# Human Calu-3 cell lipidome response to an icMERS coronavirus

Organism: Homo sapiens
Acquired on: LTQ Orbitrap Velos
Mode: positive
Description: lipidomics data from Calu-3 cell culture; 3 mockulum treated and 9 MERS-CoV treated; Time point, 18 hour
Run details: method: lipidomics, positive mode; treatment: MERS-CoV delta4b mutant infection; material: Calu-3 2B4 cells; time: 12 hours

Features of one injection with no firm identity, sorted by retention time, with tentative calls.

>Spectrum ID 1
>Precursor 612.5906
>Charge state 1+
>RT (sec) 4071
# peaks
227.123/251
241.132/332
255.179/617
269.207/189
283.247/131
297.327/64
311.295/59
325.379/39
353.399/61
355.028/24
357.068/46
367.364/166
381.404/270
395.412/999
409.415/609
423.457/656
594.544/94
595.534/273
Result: Composition C38H78NO4+; not identified further.

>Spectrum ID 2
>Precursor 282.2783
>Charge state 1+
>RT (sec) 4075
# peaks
95.085/77 = C7H11+
97.101/132 = C7H13+
100.075/60 = C5H10NO+
109.101/68 = C8H13+
111.080/52 = C7H11O+
111.117/97 = C8H15+
114.091/98 = C6H12NO+
121.101/70 = C9H13+
128.107/85 = C7H14NO+
135.117/114 = C10H15+
142.123/62 = C8H16NO+
149.132/106 = C11H17+
156.138/50 = C9H18NO+
163.148/73
177.164/53
247.242/361 = C18H31+ (loss of H2O + NH3)
265.252/315 = C18H33O+ (loss of NH3)
282.279/999 = C18H36NO+ (precursor)
Result: A weak lead: FA 18:1 amide, C18H35NO, [M+H]+. Confidence 0.61.

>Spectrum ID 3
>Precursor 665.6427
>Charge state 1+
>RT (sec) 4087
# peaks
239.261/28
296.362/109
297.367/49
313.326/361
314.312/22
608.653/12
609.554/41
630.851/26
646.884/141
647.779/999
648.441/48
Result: Tentative composition C43H85O4+. This ion alone may not settle the call. Some main peaks are unassigned, so the spectrum may be mixed.

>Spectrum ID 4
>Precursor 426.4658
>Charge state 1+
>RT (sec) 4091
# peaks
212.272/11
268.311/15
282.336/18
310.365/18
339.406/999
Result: Composition C28H60NO+; not identified further. A better scan would help confirm this. Some main peaks are unassigned, so the spectrum may be mixed.

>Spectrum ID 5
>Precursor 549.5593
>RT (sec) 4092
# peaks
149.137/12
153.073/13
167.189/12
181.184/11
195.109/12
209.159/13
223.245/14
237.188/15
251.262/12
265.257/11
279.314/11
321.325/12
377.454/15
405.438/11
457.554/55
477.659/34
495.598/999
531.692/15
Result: Tentative composition C37H73O2+. A better scan would help confirm this. Some main peaks are unassigned, so the spectrum may be mixed.

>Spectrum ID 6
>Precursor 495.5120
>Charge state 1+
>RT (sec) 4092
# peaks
95.085/719 = C7H11+
97.101/759 = C7H13+
103.075/999 = C5H11O2+
107.085/338 = C8H11+
109.101/485 = C8H13+
111.117/335 = C8H15+
117.091/457 = C6H13O2+
121.101/559 = C9H13+
123.117/333 = C9H15+
125.096/528 = C8H13O+
135.117/696 = C10H15+
139.112/682 = C9H15O+
149.132/668 = C11H17+
153.127/459 = C10H17O+
163.148/499 = C12H19+
383.140/391
439.202/861
495.514/804 = C33H67O2+ (precursor)
Result: Tentative composition C33H67O2+. Confidence 0.59.

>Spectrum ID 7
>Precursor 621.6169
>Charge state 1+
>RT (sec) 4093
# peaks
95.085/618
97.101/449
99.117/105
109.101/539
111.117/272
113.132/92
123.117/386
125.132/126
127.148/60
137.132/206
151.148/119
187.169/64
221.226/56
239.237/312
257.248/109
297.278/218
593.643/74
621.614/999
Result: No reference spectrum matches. Candidate ion formulas, none certain: C41H81O3+ 0.83. The first would be C41H80O3 as [M+H]+. Assuming C41H81O3+: peaks explained: 297.278 C19H37O2+, 257.248 C16H33O2+, 239.237 C16H31O+, 221.226 C16H29+, 187.169 C11H23O2+, 151.148 C11H19+, 137.132 C10H17+, 127.148 C9H19+, 125.132 C9H17+, 123.117 C9H15+, 113.132 C8H17+, 111.117 C8H15+, 109.101 C8H13+, 99.117 C7H15+, 97.101 C7H13+, 95.085 C7H11+.

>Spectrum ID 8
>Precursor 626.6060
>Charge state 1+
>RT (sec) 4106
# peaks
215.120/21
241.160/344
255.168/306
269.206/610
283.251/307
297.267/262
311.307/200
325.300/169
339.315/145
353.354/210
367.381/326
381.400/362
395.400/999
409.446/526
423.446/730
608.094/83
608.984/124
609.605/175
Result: Tentative composition C39H80NO4+. A better scan would help confirm this.
